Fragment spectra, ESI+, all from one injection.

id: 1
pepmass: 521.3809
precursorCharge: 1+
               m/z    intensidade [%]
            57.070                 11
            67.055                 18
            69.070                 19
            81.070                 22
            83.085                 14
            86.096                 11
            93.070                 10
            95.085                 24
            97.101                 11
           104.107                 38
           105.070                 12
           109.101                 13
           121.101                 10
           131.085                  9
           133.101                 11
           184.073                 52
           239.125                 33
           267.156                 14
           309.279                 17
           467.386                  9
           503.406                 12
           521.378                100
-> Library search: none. No confident formula. By mass alone: 133.101 C10H13+, 131.085 C10H11+, 121.101 C9H13+, 109.101 C8H13+, 105.070 C8H9+, 104.107 C5H14NO+, 97.101 C7H13+, 95.085 C7H11+, 93.070 C7H9+, 86.096 C5H12N+, 83.085 C6H11+, 81.070 C6H9+, 69.070 C5H9+, 67.055 C5H7+, 57.070 C4H9+. Commonly read as 104.107 (choline), though other structures fit. Eluted at 8.4 min.

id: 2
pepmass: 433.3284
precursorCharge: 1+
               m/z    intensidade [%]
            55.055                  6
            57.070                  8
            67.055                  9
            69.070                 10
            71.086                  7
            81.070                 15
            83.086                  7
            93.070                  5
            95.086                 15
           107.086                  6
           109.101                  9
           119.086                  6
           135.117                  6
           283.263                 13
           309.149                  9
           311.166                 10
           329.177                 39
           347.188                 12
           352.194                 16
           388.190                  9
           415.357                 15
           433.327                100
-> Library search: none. No confident formula. By mass alone: 135.117 C10H15+, 119.086 C9H11+, 109.101 C8H13+, 107.086 C8H11+, 95.086 C7H11+, 93.070 C7H9+, 83.086 C6H11+, 81.070 C6H9+, 71.086 C5H11+, 69.070 C5H9+, 67.055 C5H7+, 57.070 C4H9+, 55.055 C4H7+. Eluted at 8.3 min.

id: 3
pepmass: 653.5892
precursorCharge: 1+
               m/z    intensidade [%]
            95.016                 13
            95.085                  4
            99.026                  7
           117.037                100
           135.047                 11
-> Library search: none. Ranked ion formulas (unconfirmed): C41H81O3S+, score 0.19. Eluted at 8.4 min.

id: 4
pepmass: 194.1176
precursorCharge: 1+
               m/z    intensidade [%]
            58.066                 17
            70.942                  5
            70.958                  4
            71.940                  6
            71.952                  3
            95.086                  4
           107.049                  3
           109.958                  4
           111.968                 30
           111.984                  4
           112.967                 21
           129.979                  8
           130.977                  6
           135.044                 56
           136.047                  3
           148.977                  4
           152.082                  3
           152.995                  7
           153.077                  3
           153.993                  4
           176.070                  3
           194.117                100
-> [M]+ of C11H16NO2; best candidate, uncertain: (4-carboxyphenyl)methyl-trimethylazanium, C[N+](C)(C)Cc1ccc(C(=O)O)cc1. Eluted at 8.4 min.

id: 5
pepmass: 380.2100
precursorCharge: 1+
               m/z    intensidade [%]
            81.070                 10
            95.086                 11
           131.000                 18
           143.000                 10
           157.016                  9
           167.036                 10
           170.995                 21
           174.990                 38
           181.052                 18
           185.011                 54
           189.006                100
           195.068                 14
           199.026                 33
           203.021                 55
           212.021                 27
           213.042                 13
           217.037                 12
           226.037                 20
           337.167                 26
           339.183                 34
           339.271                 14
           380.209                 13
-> Reads as metal adduct ion. Eluted at 8.4 min.

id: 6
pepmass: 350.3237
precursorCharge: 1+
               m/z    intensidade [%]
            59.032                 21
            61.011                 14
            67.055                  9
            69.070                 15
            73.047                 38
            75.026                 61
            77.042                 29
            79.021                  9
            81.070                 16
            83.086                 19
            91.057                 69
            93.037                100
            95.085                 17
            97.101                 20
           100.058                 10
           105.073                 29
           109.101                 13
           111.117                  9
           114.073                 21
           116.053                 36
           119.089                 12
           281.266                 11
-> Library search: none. No confident formula. By mass alone: 111.117 C8H15+, 109.101 C8H13+, 97.101 C7H13+, 95.085 C7H11+, 83.086 C6H11+, 81.070 C6H9+, 69.070 C5H9+, 67.055 C5H7+. Eluted at 8.4 min.

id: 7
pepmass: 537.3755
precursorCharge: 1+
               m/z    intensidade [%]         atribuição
            55.055                  2            C4H7+
            57.070                  2            C4H9+
            67.054                  3            C5H7+
            69.070                  3            C5H9+
            81.070                  6            C6H9+
            93.070                  2            C7H9+
            95.086                  4           C7H11+
           105.070                  3            C8H9+
           109.101                  3           C8H13+
           111.044                  4          C6H7O2+
           121.101                  2           C9H13+
           129.054                  2          C6H9O3+
           131.085                  3          C10H11+
           135.117                  2          C10H15+
           142.938                  3
           145.101                  2          C11H13+
           196.095                  2
           225.110                 26      C10H18NaO4+
           335.256                 12      C19H36NaO3+
           496.295                 21
           497.294                  3
           537.376                100 C29H54NaO7+ (precursor)
-> Ion C29H54NaO7+, likely [M+Na]+ of C29H54O7; structure open. Eluted at 8.5 min.
Chance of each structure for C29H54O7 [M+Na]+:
- 9% CCCCCCCCC(O)C(CCCCCCCC(=O)OC)OC(=O)CCCCCCCCC(=O)O
- 91% not listed

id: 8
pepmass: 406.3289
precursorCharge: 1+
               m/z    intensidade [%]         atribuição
            57.070                 30            C4H9+
            67.055                  6            C5H7+
            69.070                  5            C5H9+
            71.086                 27           C5H11+
            81.070                 13            C6H9+
            83.086                  7           C6H11+
            85.101                 18           C6H13+
            89.060                 75
            90.063                  6
            93.070                  5            C7H9+
            95.085                 14           C7H11+
            97.101                  7           C7H13+
           107.070                  5         C4H11O3+
           109.101                  8           C8H13+
           121.101                  7           C9H13+
           133.086                 24
           195.122                 14
           360.323                100      C22H43NNaO+
           361.328                 11
           365.287                 14
           387.324                  5
           406.329                 95 C23H45NNaO3+ (precursor)
-> Ion formula probably C23H45NNaO3+. This ion alone may not settle the call. Eluted at 8.3 min.

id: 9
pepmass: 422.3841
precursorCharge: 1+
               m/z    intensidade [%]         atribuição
            57.070                 28            C4H9+
            67.055                  9            C5H7+
            69.070                 12            C5H9+
            71.086                 27           C5H11+
            81.070                 18            C6H9+
            83.086                 14           C6H11+
            85.101                 21           C6H13+
            89.060                100
            93.069                  5            C7H9+
            95.085                 20           C7H11+
            97.101                 11           C7H13+
           107.070                 10         C4H11O3+
           109.101                 11           C8H13+
           133.086                 40
           177.112                 11
           195.123                 44         C8H19O5+
           405.360                 16
-> [M+NH4]+ of C23H48O5; a weak lead is 2-[2-[2-(2-pentadecoxyethoxy)ethoxy]ethoxy]ethanol, CCCCCCCCCCCCCCCOCCOCCOCCOCCO or something close to it. Likely class: Organooxygen compounds. Eluted at 8.4 min.
Chance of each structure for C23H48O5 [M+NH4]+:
- 68% 2-[2-[2-(2-pentadecoxyethoxy)ethoxy]ethoxy]ethanol, CCCCCCCCCCCCCCCOCCOCCOCCOCCO
- 32% not listed

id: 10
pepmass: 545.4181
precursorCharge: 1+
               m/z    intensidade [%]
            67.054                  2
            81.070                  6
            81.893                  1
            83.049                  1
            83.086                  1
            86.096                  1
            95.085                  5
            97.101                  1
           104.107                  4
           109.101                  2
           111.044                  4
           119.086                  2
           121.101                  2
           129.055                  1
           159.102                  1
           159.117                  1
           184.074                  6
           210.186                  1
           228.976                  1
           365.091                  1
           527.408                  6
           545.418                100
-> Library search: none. Ranked ion formulas (unconfirmed): C28H58N4O4P+, score 0.10. Neutral losses: H2O to 527.408. By mass alone: 159.117 C12H15+, 159.102 C8H15O3+, 129.055 C6H9O3+, 121.101 C9H13+, 119.086 C9H11+, 111.044 C6H7O2+, 109.101 C8H13+, 104.107 C5H14NO+, 97.101 C7H13+, 95.085 C7H11+, 86.096 C5H12N+, 83.086 C6H11+, 83.049 C5H7O+, 81.070 C6H9+, 67.054 C5H7+. Commonly read as 104.107 (choline), though other structures fit. Eluted at 8.3 min.

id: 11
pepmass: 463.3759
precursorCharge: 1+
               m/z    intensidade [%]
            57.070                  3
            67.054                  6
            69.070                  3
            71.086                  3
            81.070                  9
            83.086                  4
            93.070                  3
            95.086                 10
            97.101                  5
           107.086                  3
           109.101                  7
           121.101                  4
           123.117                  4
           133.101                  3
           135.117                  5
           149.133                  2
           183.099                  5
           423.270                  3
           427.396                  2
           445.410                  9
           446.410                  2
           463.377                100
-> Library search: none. No confident formula. By mass alone: 135.117 C10H15+, 133.101 C10H13+, 123.117 C9H15+, 121.101 C9H13+, 109.101 C8H13+, 107.086 C8H11+, 97.101 C7H13+, 95.086 C7H11+, 93.070 C7H9+, 83.086 C6H11+, 81.070 C6H9+, 71.086 C5H11+, 69.070 C5H9+, 67.054 C5H7+, 57.070 C4H9+. Eluted at 8.4 min.

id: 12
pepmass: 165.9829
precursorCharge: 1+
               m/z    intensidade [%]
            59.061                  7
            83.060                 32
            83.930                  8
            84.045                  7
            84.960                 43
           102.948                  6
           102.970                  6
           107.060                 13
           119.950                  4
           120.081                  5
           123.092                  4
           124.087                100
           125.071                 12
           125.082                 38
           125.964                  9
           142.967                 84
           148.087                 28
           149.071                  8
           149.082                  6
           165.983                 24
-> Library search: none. No confident formula. Eluted at 8.3 min.

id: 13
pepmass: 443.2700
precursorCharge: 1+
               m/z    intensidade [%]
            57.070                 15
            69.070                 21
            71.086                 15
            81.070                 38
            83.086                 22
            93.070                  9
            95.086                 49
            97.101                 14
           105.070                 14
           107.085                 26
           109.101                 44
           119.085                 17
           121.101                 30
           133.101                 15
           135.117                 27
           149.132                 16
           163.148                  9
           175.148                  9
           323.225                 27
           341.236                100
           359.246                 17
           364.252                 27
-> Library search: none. Ranked ion formulas (unconfirmed): C29H35N2O2+, score 0.44. By mass alone: 163.148 C12H19+, 149.132 C11H17+, 135.117 C10H15+, 133.101 C10H13+, 121.101 C9H13+, 119.085 C9H11+, 109.101 C8H13+, 107.085 C8H11+, 105.070 C8H9+, 97.101 C7H13+, 95.086 C7H11+, 93.070 C7H9+, 83.086 C6H11+, 81.070 C6H9+, 71.086 C5H11+, 69.070 C5H9+, 57.070 C4H9+. Eluted at 8.4 min.

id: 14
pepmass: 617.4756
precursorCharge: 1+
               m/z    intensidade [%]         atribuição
            55.055                  1            C4H7+
            57.070                  1            C4H9+
            59.050                  3           C3H7O+
            63.927                  1
            67.055                  2            C5H7+
            81.034                  2           C5H5O+
            81.070                  5            C6H9+
            83.086                  1           C6H11+
            89.060                  1
            93.070                  2            C7H9+
            95.086                  3           C7H11+
            97.101                  1           C7H13+
           107.086                  1           C8H11+
           109.101                  2           C8H13+
           111.044                  5          C6H7O2+
           111.080                  1          C7H11O+
           129.055                  1          C6H9O3+
           195.098                  1       C9H16NaO3+
           233.195                  1
           599.466                 13      C36H64NaO5+
           600.473                  1     C36H65NaO5+•
           617.476                100 C36H66NaO6+ (precursor)
-> Ion formula probably C36H66NaO6+. The call may need more than this one scan. Eluted at 8.4 min.

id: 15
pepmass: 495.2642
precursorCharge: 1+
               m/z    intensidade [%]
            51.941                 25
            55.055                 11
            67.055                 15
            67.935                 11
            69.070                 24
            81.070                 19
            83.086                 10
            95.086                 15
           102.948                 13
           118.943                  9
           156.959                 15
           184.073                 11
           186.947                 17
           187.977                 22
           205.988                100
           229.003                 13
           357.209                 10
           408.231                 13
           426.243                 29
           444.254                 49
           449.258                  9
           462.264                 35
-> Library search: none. No confident formula. By mass alone: 95.086 C7H11+, 83.086 C6H11+, 81.070 C6H9+, 69.070 C5H9+, 67.055 C5H7+, 55.055 C4H7+. Eluted at 8.5 min.

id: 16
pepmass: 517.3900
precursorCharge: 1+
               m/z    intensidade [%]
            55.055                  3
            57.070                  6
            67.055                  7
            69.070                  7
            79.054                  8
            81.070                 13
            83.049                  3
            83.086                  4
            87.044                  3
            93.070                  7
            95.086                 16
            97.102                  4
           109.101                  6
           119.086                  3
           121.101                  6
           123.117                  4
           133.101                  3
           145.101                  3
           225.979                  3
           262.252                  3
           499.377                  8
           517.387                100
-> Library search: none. No confident formula. By mass alone: 145.101 C11H13+, 133.101 C10H13+, 123.117 C9H15+, 121.101 C9H13+, 119.086 C9H11+, 109.101 C8H13+, 97.102 C7H13+, 95.086 C7H11+, 93.070 C7H9+, 87.044 C4H7O2+, 83.086 C6H11+, 83.049 C5H7O+, 81.070 C6H9+, 79.054 C6H7+, 69.070 C5H9+, 67.055 C5H7+, 57.070 C4H9+, 55.055 C4H7+. Eluted at 8.4 min.

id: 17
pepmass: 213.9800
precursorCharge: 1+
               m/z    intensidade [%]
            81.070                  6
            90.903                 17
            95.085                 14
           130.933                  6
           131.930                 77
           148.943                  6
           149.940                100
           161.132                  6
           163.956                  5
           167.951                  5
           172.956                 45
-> Reads as inorganic or metal-containing ion. Eluted at 8.3 min.

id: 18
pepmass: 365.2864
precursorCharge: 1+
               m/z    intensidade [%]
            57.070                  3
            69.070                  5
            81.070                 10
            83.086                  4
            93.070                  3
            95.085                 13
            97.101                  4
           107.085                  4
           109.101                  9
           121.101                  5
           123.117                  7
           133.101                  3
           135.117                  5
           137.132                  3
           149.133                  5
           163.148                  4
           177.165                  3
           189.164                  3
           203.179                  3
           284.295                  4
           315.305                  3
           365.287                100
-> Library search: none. Ranked ion formulas (unconfirmed): C23H41OS+, score 0.24. By mass alone: 163.148 C12H19+, 149.133 C11H17+, 137.132 C10H17+, 135.117 C10H15+, 133.101 C10H13+, 123.117 C9H15+, 121.101 C9H13+, 109.101 C8H13+, 107.085 C8H11+, 97.101 C7H13+, 95.085 C7H11+, 93.070 C7H9+, 83.086 C6H11+, 81.070 C6H9+, 69.070 C5H9+, 57.070 C4H9+. Eluted at 8.4 min.

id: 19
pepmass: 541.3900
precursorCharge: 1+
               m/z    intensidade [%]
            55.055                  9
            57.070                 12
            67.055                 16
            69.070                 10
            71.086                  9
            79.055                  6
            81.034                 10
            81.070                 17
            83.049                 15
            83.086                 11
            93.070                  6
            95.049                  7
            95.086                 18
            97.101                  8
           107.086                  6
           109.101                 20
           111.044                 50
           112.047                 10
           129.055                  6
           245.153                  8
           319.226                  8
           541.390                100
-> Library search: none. Ranked ion formulas (unconfirmed): C34H53O5+, score 0.22. By mass alone: 129.055 C6H9O3+, 111.044 C6H7O2+, 109.101 C8H13+, 107.086 C8H11+, 97.101 C7H13+, 95.086 C7H11+, 95.049 C6H7O+, 93.070 C7H9+, 83.086 C6H11+, 83.049 C5H7O+, 81.070 C6H9+, 81.034 C5H5O+, 79.055 C6H7+, 71.086 C5H11+, 69.070 C5H9+, 67.055 C5H7+, 57.070 C4H9+, 55.055 C4H7+. Eluted at 8.5 min.

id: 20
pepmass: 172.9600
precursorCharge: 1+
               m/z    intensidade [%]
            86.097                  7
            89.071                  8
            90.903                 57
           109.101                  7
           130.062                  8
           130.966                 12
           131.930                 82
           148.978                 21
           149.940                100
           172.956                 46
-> Reads as inorganic or metal-containing ion. Eluted at 8.4 min.

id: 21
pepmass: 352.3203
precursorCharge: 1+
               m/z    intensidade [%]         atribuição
            55.055                 16
            57.071                 38
            67.055                 17
            69.071                 56            C5H9+
            71.087                 26           C5H11+
            81.070                 39            C6H9+
            83.086                 59           C6H11+
            88.076                 70         C4H10NO+
            95.085                 42           C7H11+
            97.101                 55           C7H13+
           107.085                 16           C8H11+
           109.101                 28           C8H13+
           111.117                 27           C8H15+
           114.091                 18         C6H12NO+
           121.101                 25           C9H13+
           135.117                 29          C10H15+
           149.132                 21          C11H17+
           275.273                 25          C20H35+
           293.283                 31         C20H37O+
           310.310                100        C20H40NO+
           311.313                 47
           352.320                 50 C22H42NO2+ (precursor)
-> Ion C22H42NO2+, likely [M+H]+ of C22H41NO2; structure open. This scan alone may not settle the call. Eluted at 8.5 min.
Chance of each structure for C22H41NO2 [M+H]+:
- 30% 1-morpholin-4-yloctadec-9-en-1-one, CCCCCCCCC=CCCCCCCCC(=O)N1CCOCC1
- 70% not listed

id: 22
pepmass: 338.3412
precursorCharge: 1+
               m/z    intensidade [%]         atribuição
            55.055                 26            C4H7+
            57.070                 62            C4H9+
            67.055                 31            C5H7+
            69.070                 87            C5H9+
            71.086                 45           C5H11+
            81.070                 74            C6H9+
            83.086                 97           C6H11+
            85.101                 27           C6H13+
            95.086                 93           C7H11+
            97.101                 88           C7H13+
           100.076                 29         C5H10NO+
           107.085                 29           C8H11+
           109.101                 58           C8H13+
           111.117                 44           C8H15+
           121.101                 39           C9H13+
           123.117                 31           C9H15+
           135.117                 50          C10H15+
           149.132                 35          C11H17+
           298.309                 27        C19H40NO+
           303.304                 39          C22H39+
           321.315                 41         C22H41O+
           338.342                100 C22H44NO+ (precursor)
-> Ion C22H44NO+, likely [M+H]+ of C22H43NO; structure open. Eluted at 8.3 min.

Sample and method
Species: Mus musculus
Instrument: Q Exactive
Study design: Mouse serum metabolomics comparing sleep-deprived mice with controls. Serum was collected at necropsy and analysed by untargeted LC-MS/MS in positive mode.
Sample metadata: method: C18 reverse phase, positive mode, Q Exactive; strain: C57BL/6N; treatment: sleep deprivation; extract: methanol-water (4:1); material: serum
Project: ONR Primary - plasma
